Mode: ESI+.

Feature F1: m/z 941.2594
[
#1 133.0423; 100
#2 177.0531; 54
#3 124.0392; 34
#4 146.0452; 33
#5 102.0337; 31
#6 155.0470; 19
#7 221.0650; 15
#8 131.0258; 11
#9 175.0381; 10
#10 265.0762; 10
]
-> Small ions: 102.0337 C7H4N+. Formula: undetermined. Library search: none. Eluted at 6.4 min.

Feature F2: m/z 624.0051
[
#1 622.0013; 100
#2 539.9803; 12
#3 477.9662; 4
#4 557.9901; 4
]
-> Likely inorganic or metal-containing ion. Eluted at 6.6 min.

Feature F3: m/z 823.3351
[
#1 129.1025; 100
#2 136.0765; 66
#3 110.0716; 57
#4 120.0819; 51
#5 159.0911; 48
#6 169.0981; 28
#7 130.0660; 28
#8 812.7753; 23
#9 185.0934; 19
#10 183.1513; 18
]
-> Small ions: 136.0765 C8H10NO+, 130.0660 C9H8N+. Commonly read as 136.0765 (tyrosine immonium), 130.0660 (indole methylene), though other structures fit. Formula: undetermined. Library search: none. Eluted at 6.7 min.

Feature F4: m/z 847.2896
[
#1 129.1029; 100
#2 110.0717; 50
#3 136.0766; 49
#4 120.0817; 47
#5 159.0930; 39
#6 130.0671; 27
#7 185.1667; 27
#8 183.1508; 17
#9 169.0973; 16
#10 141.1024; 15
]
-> Small ions: 136.0766 C8H10NO+, 129.1029 C6H13N2O+, 120.0817 C8H10N+. Commonly read as 136.0766 (tyrosine immonium), 120.0817 (phenylalanine immonium), though other structures fit. Formula: undetermined. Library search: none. Eluted at 6.7 min.

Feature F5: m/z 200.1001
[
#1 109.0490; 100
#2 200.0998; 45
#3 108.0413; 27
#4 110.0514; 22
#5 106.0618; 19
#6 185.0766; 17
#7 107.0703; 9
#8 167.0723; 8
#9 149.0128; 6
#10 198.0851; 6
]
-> Tentative composition C8H14N3O3+. Eluted at 6.7 min.
Peaks:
107.0703 C4H11O3+ loss of C4H3N3

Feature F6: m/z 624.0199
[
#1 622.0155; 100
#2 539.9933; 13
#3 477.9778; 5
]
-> Likely inorganic or metal-containing ion. Eluted at 6.9 min.

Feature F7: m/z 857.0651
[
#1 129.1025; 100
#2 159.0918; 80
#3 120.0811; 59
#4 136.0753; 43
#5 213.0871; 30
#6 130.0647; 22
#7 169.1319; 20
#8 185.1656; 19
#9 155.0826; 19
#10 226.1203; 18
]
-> Small ions: 130.0647 C9H8N+, 120.0811 C8H10N+. Commonly read as 130.0647 (indole methylene), 120.0811 (phenylalanine immonium), though other structures fit. Formula: undetermined. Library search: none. Eluted at 7.0 min.

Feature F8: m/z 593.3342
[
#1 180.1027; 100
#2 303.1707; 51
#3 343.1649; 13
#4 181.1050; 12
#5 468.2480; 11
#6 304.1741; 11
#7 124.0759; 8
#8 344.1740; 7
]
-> [M+H]+ of C33H44N4O6; best candidate, uncertain: Urobilinogen, CCC1=C(C)C(Cc2[nH]c(Cc3[nH]c(CC4NC(=O)C(C)=C4CC)c(C)c3CCC(=O)O)c(CCC(=O)O)c2C)NC1=O. Eluted at 7.0 min.
Peaks:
124.0759 C7H10NO+
180.1027 C10H14NO2+
303.1707 C17H23N2O3+
343.1649 C19H23N2O4+
344.1740 C22H22N3O+
Ranked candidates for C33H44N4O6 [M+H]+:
Urobilinogen, CCC1=C(C)C(Cc2[nH]c(Cc3[nH]c(CC4NC(=O)C(C)=C4CC)c(C)c3CCC(=O)O)c(CCC(=O)O)c2C)NC1=O 0.69
CCC1=C(C)C(Cc2[nH]c(Cc3[nH]c(CC4NC(=O)C(CC)=C4C)c(C)c3CCC(=O)O)c(CCC(=O)O)c2C)NC1=O 0.06
something else 0.25

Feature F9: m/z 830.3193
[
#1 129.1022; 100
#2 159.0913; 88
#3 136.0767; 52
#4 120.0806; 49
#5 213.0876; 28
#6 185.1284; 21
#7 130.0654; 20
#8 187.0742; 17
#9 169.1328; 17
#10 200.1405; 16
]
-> Small ions: 130.0654 C9H8N+, 120.0806 C8H10N+. Commonly read as 130.0654 (indole methylene), 120.0806 (phenylalanine immonium), though other structures fit. Formula: undetermined. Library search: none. Eluted at 7.0 min.

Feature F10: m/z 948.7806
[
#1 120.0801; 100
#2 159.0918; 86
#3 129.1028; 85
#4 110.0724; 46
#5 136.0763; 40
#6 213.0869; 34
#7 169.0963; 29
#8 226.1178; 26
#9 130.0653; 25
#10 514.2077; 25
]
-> Small ions: 136.0763 C8H10NO+, 130.0653 C9H8N+, 129.1028 C6H13N2O+. Commonly read as 136.0763 (tyrosine immonium), 130.0653 (indole methylene), though other structures fit. Formula: undetermined. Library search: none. Eluted at 7.0 min.

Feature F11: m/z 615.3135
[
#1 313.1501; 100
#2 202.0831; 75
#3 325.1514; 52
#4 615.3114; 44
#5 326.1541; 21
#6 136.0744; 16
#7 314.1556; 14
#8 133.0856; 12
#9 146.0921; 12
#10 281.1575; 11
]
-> [M+Na]+ of C33H44N4O6; best candidate, uncertain: Urobilinogen, CCC1=C(C)C(Cc2[nH]c(Cc3[nH]c(CC4NC(=O)C(C)=C4CC)c(C)c3CCC(=O)O)c(CCC(=O)O)c2C)NC1=O. Class: Tetrapyrroles and derivatives. Eluted at 7.1 min.
Peaks:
136.0744 C8H10NO+
146.0921 C5H12N3O2+
281.1575 C11H22N4NaO3+
615.3114 precursor
Ranked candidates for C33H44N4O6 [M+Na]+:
Urobilinogen, CCC1=C(C)C(Cc2[nH]c(Cc3[nH]c(CC4NC(=O)C(C)=C4CC)c(C)c3CCC(=O)O)c(CCC(=O)O)c2C)NC1=O 0.51
CCC1=C(C)C(Cc2[nH]c(Cc3[nH]c(CC4NC(=O)C(CC)=C4C)c(C)c3CCC(=O)O)c(CCC(=O)O)c2C)NC1=O 0.16
something else 0.33

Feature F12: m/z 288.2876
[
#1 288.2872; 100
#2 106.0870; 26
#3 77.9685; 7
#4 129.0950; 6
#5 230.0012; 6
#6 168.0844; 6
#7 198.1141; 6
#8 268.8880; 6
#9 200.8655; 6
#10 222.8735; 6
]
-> The ion is C17H38NO2+. A better scan would help confirm this. Eluted at 7.3 min.

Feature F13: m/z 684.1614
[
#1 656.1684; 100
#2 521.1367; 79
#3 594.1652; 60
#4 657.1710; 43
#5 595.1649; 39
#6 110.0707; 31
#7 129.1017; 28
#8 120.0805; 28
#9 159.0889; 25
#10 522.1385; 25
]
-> Precursor loses CO to 656.1684. Small ions: 120.0805 C8H10N+. Commonly read as 120.0805 (phenylalanine immonium), though other structures fit. Formula: undetermined. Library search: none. Eluted at 7.3 min.

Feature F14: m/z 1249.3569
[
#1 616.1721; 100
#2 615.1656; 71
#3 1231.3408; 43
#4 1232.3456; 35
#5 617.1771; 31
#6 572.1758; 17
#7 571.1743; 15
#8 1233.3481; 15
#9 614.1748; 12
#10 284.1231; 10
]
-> Precursor loses H2O to 1231.3408. Formula: undetermined. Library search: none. Eluted at 7.3 min.

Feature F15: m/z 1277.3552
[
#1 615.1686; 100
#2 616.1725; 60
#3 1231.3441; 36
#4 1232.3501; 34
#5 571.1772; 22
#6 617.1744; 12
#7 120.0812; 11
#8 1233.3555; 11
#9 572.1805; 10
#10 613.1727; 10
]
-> Precursor loses CH2O2 to 1231.3441. Small ions: 120.0812 C8H10N+. Formula: undetermined. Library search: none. Eluted at 7.4 min.

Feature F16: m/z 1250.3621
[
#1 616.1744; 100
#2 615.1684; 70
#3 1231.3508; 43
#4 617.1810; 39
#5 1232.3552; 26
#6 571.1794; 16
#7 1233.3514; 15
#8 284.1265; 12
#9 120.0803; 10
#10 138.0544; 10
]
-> Precursor loses H2O to 1232.3552. Small ions: 120.0803 C8H10N+. Formula: undetermined. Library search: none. Eluted at 7.4 min.

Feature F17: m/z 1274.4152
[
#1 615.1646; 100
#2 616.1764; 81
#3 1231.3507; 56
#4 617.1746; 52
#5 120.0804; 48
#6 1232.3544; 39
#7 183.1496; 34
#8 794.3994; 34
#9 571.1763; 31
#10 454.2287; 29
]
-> Small ions: 120.0804 C8H10N+. Commonly read as 120.0804 (phenylalanine immonium), though other structures fit. Formula: undetermined. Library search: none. Eluted at 7.5 min.

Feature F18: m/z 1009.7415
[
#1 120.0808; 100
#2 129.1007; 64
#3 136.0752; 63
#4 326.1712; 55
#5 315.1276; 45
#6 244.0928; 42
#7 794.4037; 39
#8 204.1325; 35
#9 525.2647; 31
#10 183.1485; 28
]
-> Small ions: 120.0808 C8H10N+. Commonly read as 120.0808 (phenylalanine immonium), though other structures fit. Formula: undetermined. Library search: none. Eluted at 7.5 min.

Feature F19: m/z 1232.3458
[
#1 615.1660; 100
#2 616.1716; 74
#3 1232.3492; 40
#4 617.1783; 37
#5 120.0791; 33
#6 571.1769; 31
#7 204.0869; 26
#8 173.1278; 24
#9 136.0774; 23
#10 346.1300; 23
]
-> Formula: undetermined. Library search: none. Eluted at 7.5 min.

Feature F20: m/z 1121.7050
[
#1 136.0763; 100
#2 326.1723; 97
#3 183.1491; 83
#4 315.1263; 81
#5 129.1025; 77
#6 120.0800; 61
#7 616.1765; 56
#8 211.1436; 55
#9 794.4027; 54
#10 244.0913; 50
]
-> Small ions: 136.0763 C8H10NO+. Commonly read as 136.0763 (tyrosine immonium), though other structures fit. Formula: undetermined. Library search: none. Eluted at 7.6 min.

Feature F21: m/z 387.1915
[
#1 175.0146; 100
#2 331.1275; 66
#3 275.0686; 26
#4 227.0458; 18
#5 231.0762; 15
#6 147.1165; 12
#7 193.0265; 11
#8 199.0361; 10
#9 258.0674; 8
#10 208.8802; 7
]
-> Tentative composition C21H27N2O5+. Eluted at 7.7 min.
Peaks:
147.1165 C11H15+
199.0361 C7H7N2O5+
227.0458 C12H7N2O3+
231.0762 C12H11N2O3+
331.1275 C17H19N2O5+ loss of C4H8

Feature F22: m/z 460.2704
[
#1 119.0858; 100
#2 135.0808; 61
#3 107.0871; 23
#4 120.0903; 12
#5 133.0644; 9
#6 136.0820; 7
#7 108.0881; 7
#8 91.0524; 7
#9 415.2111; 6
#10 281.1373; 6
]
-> The ion is C26H38NO6+. A better scan would help confirm this. Eluted at 7.8 min.
Peaks:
119.0858 C9H11+
133.0644 C9H9O+
135.0808 C9H11O+
281.1373 C15H21O5+
415.2111 C24H31O6+ loss of C2H7N

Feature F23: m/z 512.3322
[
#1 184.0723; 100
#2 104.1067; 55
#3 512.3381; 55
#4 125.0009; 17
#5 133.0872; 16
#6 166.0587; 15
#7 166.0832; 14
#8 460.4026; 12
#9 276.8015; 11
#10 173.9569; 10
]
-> Tentative composition C24H51NO8P+. Eluted at 8.1 min.
Peaks:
104.1067 C5H14NO+
184.0723 C5H15NO4P+
512.3381 precursor

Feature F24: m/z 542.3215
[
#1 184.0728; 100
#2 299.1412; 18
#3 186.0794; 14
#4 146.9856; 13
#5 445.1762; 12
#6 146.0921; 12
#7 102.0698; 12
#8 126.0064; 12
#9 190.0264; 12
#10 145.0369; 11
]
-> Tentative composition C28H49NO7P+. Eluted at 8.2 min.
Peaks:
184.0728 C5H15NO4P+
190.0264 C6H9NO4P+
299.1412 C15H24O4P+

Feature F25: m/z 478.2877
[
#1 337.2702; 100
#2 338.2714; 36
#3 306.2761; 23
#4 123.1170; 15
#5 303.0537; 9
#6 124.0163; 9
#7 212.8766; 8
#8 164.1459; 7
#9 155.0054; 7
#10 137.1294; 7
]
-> Tentatively the lipid LPE 18:2 (C23H44NO7P, [M+H]+). A better scan would help confirm this. Eluted at 8.5 min.
Peaks:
123.1170 C9H15+
124.0163 C2H7NO3P+
306.2761 C20H36NO+
337.2702 C21H37O3+

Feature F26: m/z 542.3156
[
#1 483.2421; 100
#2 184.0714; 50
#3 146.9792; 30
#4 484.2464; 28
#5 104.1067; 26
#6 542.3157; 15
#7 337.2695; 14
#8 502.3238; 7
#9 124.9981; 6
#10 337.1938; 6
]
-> The ion is C26H50NNaO7P+. Eluted at 8.5 min.

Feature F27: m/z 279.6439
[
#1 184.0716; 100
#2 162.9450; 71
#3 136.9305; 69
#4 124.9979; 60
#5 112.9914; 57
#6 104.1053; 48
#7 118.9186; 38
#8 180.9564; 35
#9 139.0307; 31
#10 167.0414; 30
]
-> Formula: undetermined. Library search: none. Eluted at 8.5 min.

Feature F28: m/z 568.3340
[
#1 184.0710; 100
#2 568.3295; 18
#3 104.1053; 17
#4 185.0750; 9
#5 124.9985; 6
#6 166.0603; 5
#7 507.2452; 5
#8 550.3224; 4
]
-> Likely the lipid LPC 22:6 (C30H50NO7P, [M+H]+). Eluted at 8.6 min.
Peaks:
104.1053 C5H14NO+
124.9985 C2H6O4P+

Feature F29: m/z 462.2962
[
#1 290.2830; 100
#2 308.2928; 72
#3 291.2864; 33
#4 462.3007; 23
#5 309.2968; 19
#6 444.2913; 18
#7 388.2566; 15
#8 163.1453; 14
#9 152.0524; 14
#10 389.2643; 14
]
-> Tentative composition C23H45NO6P+. Class: Glycerophospholipids. Eluted at 8.7 min.
Peaks:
290.2830 C20H36N+
308.2928 C20H38NO+
462.3007 precursor

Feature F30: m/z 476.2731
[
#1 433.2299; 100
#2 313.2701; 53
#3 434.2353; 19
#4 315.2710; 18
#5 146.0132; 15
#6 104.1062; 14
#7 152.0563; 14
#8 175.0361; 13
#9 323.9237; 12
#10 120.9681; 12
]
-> The ion is C21H44NNaO7P+. A better scan would help confirm this. Eluted at 8.7 min.

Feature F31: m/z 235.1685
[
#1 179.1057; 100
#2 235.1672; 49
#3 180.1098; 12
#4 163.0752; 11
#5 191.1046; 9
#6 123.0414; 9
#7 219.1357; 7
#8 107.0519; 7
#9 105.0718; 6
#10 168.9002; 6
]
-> Likely formula C15H22O2 ([M+H]+, ion C15H23O2+). Eluted at 8.9 min.
Peaks:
163.0752 C10H11O2+ loss of C5H12
179.1057 C11H15O2+ loss of C4H8
191.1046 C12H15O2+ loss of C3H8
219.1357 C14H19O2+ loss of CH4
235.1672 precursor

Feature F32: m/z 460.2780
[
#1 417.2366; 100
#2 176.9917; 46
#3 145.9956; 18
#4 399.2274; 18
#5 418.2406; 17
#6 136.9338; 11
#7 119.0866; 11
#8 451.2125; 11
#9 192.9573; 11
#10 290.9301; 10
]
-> Tentatively the lipid LPE O-16:1 (C21H44NO6P, [M+Na]+). Eluted at 8.9 min.
Peaks:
176.9917 C3H7NaO5P+
399.2274 C19H37NaO5P+ loss of C2H7NO
417.2366 C19H39NaO6P+ loss of C2H5N

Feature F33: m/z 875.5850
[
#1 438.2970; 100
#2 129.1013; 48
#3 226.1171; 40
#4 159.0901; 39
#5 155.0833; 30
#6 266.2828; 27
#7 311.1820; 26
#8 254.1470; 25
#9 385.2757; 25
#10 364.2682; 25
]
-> Tentatively the lipid LPE O-16:1 (C21H44NO6P, [2M+H]+). Another ion of the same compound would help confirm this. Eluted at 8.9 min.
Peaks:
129.1013 C6H13N2O+
155.0833 C5H16O3P+
159.0901 C10H11N2+
266.2828 C18H36N+
364.2682 C18H38NO6+

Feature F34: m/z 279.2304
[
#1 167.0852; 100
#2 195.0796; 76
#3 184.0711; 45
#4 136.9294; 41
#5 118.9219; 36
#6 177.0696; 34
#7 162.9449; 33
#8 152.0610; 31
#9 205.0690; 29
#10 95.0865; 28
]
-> Small ions: 95.0865 C7H11+. Formula: undetermined. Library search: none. Eluted at 8.9 min.

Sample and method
Organism or sample type: Homo sapiens
Instrument: maXis
Preparation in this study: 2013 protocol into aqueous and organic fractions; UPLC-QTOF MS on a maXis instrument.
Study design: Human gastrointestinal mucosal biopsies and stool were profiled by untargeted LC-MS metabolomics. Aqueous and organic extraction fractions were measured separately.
Method: aqueous extract, maXis
Material: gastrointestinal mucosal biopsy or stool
Title: Human dataset
Keywords: Human, Gastrointestinal tract
